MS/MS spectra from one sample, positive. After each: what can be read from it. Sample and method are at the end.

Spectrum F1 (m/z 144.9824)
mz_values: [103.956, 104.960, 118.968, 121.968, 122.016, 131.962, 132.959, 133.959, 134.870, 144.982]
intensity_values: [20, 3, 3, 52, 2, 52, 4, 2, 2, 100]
Likely inorganic or metal-containing ion. Estimated probability 0.80. Retention time: 574 s.

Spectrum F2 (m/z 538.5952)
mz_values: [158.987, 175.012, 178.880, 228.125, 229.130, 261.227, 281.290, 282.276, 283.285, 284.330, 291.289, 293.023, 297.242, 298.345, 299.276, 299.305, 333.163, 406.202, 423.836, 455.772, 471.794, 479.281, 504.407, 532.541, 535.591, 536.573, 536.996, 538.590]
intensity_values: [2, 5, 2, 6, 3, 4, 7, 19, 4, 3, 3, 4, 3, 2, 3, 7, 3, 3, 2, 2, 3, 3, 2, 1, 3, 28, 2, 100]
Ranked ion formulas (unconfirmed): C36H76NO+ 0.18. Retention time: 575 s.

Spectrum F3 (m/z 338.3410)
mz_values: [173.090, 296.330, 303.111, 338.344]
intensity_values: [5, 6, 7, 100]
Best ion formula, uncertain: C22H44NO+. This scan alone may not settle the call. Retention time: 575 s.

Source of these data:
Sample origin: Homo sapiens
Instrument: maXis
Preparation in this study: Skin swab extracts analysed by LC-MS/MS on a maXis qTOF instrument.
Sample: material: skin swab extract
Data set: skin swabs
Tags: skin swabs, lesions
